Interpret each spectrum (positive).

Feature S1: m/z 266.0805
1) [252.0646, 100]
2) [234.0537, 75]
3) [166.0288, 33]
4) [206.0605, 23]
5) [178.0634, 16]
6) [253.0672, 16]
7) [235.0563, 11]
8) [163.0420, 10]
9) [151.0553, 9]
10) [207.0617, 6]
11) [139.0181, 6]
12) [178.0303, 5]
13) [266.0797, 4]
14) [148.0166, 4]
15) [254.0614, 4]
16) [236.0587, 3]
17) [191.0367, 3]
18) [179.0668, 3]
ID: Reads as calcium adduct ion (CaC10H19O4Na+). Confidence 0.71. Observed at 5.6 min.

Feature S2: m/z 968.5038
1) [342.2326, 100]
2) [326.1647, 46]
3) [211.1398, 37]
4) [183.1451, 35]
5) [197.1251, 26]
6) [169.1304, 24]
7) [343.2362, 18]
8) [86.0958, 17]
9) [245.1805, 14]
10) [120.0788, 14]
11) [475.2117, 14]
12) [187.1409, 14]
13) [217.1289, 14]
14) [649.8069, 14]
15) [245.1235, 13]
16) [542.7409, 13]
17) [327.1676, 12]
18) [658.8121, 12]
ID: Low-mass fragments fit 86.0958 C5H12N+. Observed at 4.8 min.

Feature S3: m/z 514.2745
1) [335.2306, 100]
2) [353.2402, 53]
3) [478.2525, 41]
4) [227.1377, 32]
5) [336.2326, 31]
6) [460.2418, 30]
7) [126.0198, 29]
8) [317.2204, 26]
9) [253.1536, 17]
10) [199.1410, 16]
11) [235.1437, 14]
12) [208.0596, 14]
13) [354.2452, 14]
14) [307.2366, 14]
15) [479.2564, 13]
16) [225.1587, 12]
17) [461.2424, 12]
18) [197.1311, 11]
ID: Neutral losses: 2 H2O to 478.2525, 3 H2O to 460.2418. Observed at 4.2 min.

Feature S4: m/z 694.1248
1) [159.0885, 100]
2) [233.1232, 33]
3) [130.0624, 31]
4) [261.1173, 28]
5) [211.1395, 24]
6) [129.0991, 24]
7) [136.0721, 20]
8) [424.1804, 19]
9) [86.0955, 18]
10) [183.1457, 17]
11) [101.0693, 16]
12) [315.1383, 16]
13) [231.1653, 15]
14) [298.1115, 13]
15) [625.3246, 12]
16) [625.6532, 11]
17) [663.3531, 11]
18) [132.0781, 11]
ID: Low-mass fragments fit 86.0955 C5H12N+. Observed at 4.2 min.

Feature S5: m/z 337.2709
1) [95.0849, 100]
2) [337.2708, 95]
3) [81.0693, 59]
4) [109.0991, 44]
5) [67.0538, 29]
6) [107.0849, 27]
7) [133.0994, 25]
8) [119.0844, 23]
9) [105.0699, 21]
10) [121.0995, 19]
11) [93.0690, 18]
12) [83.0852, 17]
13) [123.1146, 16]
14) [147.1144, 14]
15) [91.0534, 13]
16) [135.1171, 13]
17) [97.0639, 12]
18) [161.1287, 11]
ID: Low-mass fragments fit 135.1171 C10H15+, 107.0849 C8H11+, 105.0699 C8H9+, 95.0849 C7H11+, 93.0690 C7H9+, 91.0534 C7H7+, 83.0852 C6H11+, 81.0693 C6H9+, 67.0538 C5H7+. Candidate ion formulas, none certain: C19H38NaO3+ (78% of fragment height). Observed at 7.6 min.

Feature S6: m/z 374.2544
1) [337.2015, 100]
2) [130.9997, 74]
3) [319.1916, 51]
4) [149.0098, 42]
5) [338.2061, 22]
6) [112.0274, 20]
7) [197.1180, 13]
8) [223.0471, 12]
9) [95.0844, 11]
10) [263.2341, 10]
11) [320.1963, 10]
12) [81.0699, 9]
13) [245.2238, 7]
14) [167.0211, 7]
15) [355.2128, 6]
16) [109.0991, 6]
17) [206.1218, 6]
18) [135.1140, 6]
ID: Low-mass fragments fit 81.0699 C6H9+. Observed at 7.6 min.

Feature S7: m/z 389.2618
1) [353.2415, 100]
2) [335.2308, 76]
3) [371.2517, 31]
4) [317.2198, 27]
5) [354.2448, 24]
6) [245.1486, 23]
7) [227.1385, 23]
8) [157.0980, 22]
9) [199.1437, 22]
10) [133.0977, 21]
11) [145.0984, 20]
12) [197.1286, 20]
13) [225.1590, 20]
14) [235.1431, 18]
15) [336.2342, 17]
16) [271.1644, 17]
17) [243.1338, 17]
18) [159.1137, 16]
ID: Neutral losses: H2O to 371.2517, 2 H2O to 353.2415, 3 H2O to 335.2308. Observed at 4.9 min.

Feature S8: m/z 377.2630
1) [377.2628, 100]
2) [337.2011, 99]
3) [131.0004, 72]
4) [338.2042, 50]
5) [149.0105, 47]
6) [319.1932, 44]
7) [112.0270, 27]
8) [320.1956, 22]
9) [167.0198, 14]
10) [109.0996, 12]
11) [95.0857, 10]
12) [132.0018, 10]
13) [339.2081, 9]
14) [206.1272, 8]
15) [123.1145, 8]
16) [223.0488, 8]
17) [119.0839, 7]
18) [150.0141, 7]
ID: Low-mass fragments fit 95.0857 C7H11+. Observed at 7.5 min.

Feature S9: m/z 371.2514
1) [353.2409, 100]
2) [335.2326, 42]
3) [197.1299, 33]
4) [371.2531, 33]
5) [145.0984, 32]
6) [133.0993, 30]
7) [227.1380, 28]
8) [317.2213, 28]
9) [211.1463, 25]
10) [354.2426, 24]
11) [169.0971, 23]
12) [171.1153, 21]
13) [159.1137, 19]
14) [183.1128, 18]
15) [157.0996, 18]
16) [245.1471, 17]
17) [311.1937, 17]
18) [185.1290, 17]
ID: Neutral losses: H2O to 353.2409. Low-mass fragments fit 169.0971 C8H13N2O2+. Observed at 4.9 min.

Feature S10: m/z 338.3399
1) [135.1158, 100] C10H15+
2) [338.3397, 99] precursor
3) [97.1008, 87] C7H13+
4) [121.1002, 86] C9H13+
5) [83.0855, 75] C6H11+
6) [149.1312, 68] C11H17+
7) [114.0910, 66] C6H12NO+
8) [95.0853, 58] C7H11+
9) [107.0848, 54] C8H11+
10) [100.0751, 53] C5H10NO+
11) [303.3035, 52] C22H39+ loss of H2O + NH3
12) [109.1004, 48] C8H13+
13) [111.0796, 48] C7H11O+
14) [125.0951, 46] C8H13O+
15) [139.1104, 41] C9H15O+
16) [128.1054, 41]
17) [97.0643, 41] C6H9O+
18) [163.1465, 40]
ID: Ion C22H44NO+, likely [M+H]+ of C22H43NO; structure open. Class: Fatty Acyls. Confidence 0.97. Observed at 9.2 min.

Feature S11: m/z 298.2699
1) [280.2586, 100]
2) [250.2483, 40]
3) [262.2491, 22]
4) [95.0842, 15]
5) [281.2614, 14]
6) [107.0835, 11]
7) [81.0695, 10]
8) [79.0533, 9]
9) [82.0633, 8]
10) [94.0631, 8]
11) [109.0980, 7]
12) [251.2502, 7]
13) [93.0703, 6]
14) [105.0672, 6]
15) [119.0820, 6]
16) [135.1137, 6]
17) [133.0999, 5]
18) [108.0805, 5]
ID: Neutral losses: H2O to 280.2586, 2 H2O to 262.2491. Low-mass fragments fit 93.0703 C7H9+, 81.0695 C6H9+. Observed at 5.8 min.

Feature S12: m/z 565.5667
1) [310.3100, 100] C20H40NO+
2) [282.2766, 94]
3) [299.3047, 28] C18H39N2O+
4) [311.3098, 25]
5) [283.2820, 20]
6) [327.3361, 18] C20H43N2O+
7) [309.3255, 17] C20H41N2+
8) [281.2950, 13] C18H37N2+
9) [565.5638, 7] precursor
10) [328.3412, 6]
ID: Likely N-[2-(hexadecanoylamino)ethyl]octadecanamide, CCCCCCCCCCCCCCCCCC(=O)NCCNC(=O)CCCCCCCCCCCCCCC or a close isomer (C36H72N2O2, [M+H]+). Class: Fatty Acyls. Confidence 0.73. Observed at 9.5 min.
Chance of each structure for C36H72N2O2 [M+H]+: N-[2-(hexadecanoylamino)ethyl]octadecanamide, CCCCCCCCCCCCCCCCCC(=O)NCCNC(=O)CCCCCCCCCCCCCCC (0.73); none of these (0.27)

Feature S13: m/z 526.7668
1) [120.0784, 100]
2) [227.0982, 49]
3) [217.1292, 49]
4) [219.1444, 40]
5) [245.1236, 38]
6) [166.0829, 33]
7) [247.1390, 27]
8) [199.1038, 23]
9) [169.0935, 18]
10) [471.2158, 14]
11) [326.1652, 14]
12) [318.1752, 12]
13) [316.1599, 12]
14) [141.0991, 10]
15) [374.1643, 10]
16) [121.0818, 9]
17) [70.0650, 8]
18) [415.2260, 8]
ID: Low-mass fragments fit 70.0650 C4H8N+. Observed at 4.4 min.

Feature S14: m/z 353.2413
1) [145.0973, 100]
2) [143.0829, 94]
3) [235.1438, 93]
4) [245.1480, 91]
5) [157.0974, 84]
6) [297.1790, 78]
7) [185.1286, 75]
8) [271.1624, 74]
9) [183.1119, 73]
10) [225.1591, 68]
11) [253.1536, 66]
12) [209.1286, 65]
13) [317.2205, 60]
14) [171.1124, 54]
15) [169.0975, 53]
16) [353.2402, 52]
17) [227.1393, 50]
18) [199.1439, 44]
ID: Neutral losses: 2 H2O to 317.2205, C4H8 to 297.1790. Low-mass fragments fit 171.1124 C8H15N2O2+. Observed at 4.9 min.

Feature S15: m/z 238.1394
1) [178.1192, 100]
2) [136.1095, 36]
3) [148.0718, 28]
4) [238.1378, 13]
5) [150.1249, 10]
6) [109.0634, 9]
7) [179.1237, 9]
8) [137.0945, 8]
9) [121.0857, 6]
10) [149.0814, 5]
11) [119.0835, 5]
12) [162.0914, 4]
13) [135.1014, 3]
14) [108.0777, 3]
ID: Neutral losses: C2H4O2 to 178.1192. Low-mass fragments fit 121.0857 C5H13O3+. Observed at 4.9 min.

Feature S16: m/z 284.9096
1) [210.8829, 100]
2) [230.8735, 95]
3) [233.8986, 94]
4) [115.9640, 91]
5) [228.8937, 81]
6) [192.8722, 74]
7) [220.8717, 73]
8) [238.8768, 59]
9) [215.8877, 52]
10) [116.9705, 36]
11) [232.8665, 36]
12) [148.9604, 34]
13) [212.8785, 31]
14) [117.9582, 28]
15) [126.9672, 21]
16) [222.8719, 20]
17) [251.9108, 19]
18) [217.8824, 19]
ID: Reads as inorganic or metal-containing ion. Confidence 0.80. Observed at 10.4 min.

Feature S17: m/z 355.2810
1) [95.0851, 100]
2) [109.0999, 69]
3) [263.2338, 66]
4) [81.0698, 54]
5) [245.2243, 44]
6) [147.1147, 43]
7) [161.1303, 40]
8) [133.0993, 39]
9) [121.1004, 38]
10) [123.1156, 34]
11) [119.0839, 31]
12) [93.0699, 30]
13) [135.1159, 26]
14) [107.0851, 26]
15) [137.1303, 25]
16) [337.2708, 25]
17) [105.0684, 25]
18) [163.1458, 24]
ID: Neutral losses: H2O to 337.2708. Low-mass fragments fit 135.1159 C10H15+, 121.1004 C9H13+, 107.0851 C8H11+, 95.0851 C7H11+, 93.0699 C7H9+, 81.0698 C6H9+. Observed at 7.6 min.

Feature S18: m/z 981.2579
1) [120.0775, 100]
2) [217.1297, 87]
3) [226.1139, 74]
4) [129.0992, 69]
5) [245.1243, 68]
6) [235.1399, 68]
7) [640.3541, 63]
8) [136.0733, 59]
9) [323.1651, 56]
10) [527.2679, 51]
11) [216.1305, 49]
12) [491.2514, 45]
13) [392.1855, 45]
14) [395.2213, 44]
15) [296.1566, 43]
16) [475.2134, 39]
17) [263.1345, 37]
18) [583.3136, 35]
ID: Not annotated. Observed at 4.6 min.

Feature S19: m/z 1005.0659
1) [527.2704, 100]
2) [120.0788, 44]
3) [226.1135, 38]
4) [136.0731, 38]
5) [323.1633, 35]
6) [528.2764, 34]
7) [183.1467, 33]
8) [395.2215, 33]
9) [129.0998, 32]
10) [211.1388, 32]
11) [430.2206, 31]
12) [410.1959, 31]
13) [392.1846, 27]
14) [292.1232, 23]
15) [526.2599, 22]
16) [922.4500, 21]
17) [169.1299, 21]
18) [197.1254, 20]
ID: Unknown. Observed at 4.5 min.

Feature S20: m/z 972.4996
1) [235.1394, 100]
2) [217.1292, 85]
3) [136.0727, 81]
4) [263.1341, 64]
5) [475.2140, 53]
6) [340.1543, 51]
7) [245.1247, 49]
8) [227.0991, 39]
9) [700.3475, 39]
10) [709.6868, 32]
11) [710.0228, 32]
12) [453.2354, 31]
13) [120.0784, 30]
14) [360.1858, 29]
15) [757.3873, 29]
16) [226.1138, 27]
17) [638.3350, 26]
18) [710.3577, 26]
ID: Unassigned. Observed at 4.7 min.

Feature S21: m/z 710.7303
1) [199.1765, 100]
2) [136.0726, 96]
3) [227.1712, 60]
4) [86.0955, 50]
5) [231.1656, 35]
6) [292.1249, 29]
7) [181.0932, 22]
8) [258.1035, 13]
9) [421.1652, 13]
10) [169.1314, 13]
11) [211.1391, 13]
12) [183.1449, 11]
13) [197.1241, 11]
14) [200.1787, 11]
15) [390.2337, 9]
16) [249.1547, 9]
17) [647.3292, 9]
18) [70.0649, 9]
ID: Low-mass fragments fit 86.0955 C5H12N+, 70.0649 C4H8N+. Observed at 4.6 min.

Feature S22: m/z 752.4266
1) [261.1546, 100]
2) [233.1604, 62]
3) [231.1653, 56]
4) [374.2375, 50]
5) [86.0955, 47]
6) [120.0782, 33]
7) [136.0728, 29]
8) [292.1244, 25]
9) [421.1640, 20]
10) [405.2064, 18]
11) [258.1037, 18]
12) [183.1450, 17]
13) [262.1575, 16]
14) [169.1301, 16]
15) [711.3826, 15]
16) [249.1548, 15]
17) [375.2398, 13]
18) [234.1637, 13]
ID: Low-mass fragments fit 86.0955 C5H12N+. Observed at 4.8 min.

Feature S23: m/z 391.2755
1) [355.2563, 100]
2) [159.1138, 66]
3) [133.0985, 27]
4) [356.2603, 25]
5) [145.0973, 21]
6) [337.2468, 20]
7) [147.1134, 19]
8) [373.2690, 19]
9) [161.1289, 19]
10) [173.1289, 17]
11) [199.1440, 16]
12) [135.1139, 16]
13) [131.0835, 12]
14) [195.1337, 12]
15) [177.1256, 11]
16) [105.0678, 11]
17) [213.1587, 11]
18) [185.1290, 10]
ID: Low-mass fragments fit 145.0973 C6H13N2O2+. Observed at 4.9 min.

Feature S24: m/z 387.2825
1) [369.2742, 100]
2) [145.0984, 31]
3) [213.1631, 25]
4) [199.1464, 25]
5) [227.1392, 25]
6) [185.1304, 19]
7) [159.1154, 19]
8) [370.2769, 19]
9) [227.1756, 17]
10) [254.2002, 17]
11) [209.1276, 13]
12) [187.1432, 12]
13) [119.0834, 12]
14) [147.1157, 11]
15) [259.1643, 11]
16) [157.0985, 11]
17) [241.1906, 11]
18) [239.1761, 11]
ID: No confident match or formula. Observed at 5.9 min.

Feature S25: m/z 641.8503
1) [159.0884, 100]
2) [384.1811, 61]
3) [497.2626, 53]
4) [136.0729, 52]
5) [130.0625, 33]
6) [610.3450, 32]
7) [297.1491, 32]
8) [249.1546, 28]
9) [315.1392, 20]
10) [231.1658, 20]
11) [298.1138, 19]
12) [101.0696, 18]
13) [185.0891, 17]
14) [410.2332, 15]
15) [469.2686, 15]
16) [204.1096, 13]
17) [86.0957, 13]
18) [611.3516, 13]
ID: Low-mass fragments fit 86.0957 C5H12N+. Observed at 4.3 min.

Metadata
Sample origin: Mus musculus
Mass spectrometer: impact
Method: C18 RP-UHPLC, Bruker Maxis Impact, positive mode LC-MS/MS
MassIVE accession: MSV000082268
